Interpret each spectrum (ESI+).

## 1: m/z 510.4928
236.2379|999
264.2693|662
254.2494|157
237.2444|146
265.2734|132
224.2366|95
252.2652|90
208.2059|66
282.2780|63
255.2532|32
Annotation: Tentatively the lipid Cer 32:1;O2 (C32H63NO3, [M+H]+). (p = 0.53). Retention 956 s.
Peak assignments: m/z 208.2059 C14H26N+; m/z 236.2379 C16H30N+; m/z 254.2494 C16H32NO+; m/z 264.2693 C18H34N+

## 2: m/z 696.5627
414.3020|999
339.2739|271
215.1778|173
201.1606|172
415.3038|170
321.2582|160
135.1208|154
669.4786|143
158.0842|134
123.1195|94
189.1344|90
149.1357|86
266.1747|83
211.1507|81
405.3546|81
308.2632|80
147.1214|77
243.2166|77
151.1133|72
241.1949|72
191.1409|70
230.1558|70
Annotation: Ion formula C44H74NO5+; adduct and structure open. Retention 959 s.

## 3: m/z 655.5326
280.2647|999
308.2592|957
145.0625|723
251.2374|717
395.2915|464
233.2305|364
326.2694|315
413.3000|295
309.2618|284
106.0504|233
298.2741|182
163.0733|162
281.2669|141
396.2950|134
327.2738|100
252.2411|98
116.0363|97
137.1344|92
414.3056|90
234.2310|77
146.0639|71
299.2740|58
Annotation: Likely formula C37H70N2O7 ([M+H]+, ion C37H71N2O7+). A better scan would help confirm this. (p = 0.93). Retention 960 s.
Structure candidates for C37H70N2O7 [M+H]+, most likely first: CC(C)CCCCCCCCCCCC(=O)OC(CCCCCCCCCCCC(C)C)CC(=O)NCC(=O)NC(CO)C(=O)O (0.30); NAGlySer 15:0/17:0, CCCCCCCCCCCCCCC(=O)OC(CCCCCCCC)CCCCCCCC(=O)NCC(=O)NC(CO)C(=O)O (0.03); something else (0.67)
Peak assignments: m/z 106.0504 C3H8NO3+; m/z 251.2374 C17H31O+; m/z 280.2647 C18H34NO+; m/z 298.2741 C18H36NO2+; m/z 299.2740 C22H35+; m/z 308.2592 C19H34NO2+; m/z 326.2694 C19H36NO3+; m/z 395.2915 C22H39N2O4+

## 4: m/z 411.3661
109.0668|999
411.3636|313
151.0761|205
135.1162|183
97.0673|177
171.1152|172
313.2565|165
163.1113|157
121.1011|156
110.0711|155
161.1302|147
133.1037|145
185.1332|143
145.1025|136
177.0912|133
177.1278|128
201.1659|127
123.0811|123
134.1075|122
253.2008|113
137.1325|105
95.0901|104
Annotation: Ion formula probably C29H47O+. A better scan would help confirm this. Some main peaks are unassigned, so the spectrum may be mixed. Retention 965 s.

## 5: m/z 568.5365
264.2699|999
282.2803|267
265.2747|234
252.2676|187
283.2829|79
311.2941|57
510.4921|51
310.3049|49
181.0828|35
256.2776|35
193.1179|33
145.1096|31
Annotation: Likely formula C35H69NO4 ([M+H]+, ion C35H70NO4+). A better scan would help confirm this. (p = 0.71). Retention 969 s.
Structure candidates for C35H69NO4 [M+H]+, most likely first: CCCCCCCCCCCCCC=CC(O)C(CO)NC(=O)CCCCCCCCCCCCCCCOC (0.29); something else (0.71)
Peak assignments: m/z 264.2699 C18H34N+; m/z 282.2803 C18H36NO+; m/z 510.4921 C32H64NO3+ (C3H6O lost)

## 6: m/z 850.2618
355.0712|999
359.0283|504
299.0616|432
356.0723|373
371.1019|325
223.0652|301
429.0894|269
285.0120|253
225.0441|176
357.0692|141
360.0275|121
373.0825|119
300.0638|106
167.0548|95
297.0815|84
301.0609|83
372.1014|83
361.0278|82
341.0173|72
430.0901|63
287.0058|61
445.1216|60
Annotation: Reads as siloxane background ion. (p = 0.95). Retention 974 s.

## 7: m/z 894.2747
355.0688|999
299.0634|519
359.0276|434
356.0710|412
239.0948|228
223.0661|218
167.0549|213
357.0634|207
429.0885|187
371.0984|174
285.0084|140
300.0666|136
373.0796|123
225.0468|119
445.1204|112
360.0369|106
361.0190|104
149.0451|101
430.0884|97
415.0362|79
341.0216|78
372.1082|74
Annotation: Reads as siloxane background ion. (p = 0.95). Retention 974 s.

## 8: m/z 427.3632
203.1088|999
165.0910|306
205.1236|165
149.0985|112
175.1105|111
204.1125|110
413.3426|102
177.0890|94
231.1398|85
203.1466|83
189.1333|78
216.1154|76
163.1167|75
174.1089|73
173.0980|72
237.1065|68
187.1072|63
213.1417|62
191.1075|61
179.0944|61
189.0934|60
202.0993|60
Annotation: Ion formula probably C29H47O2+. A better scan would help confirm this. Some main peaks are unassigned, so the spectrum may be mixed. Retention 979 s.

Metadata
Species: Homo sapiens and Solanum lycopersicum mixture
Instrument: maXis
Material: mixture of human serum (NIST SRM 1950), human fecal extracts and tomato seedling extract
Serum percent: 25
Extract: 70/30 methanol/water, SPE Oasis HLB
Data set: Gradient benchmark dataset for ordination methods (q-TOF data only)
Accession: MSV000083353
